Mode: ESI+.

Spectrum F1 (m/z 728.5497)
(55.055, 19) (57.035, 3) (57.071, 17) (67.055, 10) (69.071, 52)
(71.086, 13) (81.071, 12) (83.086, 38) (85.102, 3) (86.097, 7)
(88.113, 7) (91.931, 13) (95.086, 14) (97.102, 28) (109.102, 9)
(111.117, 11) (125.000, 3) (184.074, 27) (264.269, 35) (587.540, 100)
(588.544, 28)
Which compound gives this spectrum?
Fragments with one fitting formula: 111.117 C8H15+, 109.102 C8H13+, 97.102 C7H13+, 95.086 C7H11+, 88.113 C5H14N+, 86.097 C5H12N+, 83.086 C6H11+, 81.071 C6H9+, 71.086 C5H11+, 69.071 C5H9+, 67.055 C5H7+, 57.071 C4H9+, 55.055 C4H7+. RT 779 s.

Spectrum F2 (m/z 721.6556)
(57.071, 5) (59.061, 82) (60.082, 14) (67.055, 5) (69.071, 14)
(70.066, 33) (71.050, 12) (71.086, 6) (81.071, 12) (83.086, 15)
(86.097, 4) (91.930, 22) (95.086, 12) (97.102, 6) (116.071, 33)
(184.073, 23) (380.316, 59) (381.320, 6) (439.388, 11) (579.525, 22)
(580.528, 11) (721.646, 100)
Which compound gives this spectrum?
Fragments with one fitting formula: 116.071 C5H10NO2+, 97.102 C7H13+, 95.086 C7H11+, 86.097 C5H12N+, 83.086 C6H11+, 81.071 C6H9+, 71.086 C5H11+, 71.050 C4H7O+, 70.066 C4H8N+, 69.071 C5H9+, 67.055 C5H7+, 60.082 C3H10N+, 59.061 C2H7N2+, 57.071 C4H9+. Commonly read as 70.066 (proline immonium), though other structures fit. RT 779 s.

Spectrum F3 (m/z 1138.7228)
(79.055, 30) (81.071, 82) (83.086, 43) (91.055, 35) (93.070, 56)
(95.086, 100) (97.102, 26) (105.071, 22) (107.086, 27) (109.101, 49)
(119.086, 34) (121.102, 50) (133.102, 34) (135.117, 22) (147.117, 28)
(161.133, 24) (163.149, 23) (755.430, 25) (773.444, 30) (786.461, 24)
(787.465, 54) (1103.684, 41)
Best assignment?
Fragments with one fitting formula: 163.149 C12H19+, 161.133 C12H17+, 147.117 C11H15+, 135.117 C10H15+, 133.102 C10H13+, 121.102 C9H13+, 119.086 C9H11+, 109.101 C8H13+, 107.086 C8H11+, 105.071 C8H9+, 97.102 C7H13+, 95.086 C7H11+, 93.070 C7H9+, 91.055 C7H7+, 83.086 C6H11+, 81.071 C6H9+, 79.055 C6H7+. Commonly read as 91.055 (benzyl or tropylium), though other structures fit. RT 783 s.

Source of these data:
Species: Homo sapiens
Acquired on: Q-Exactive
Preparation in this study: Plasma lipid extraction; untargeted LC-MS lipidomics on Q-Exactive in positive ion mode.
Material: plasma
Clinical group: early-stage lung cancer
Method: positive mode LC-MS, Q-Exactive
Data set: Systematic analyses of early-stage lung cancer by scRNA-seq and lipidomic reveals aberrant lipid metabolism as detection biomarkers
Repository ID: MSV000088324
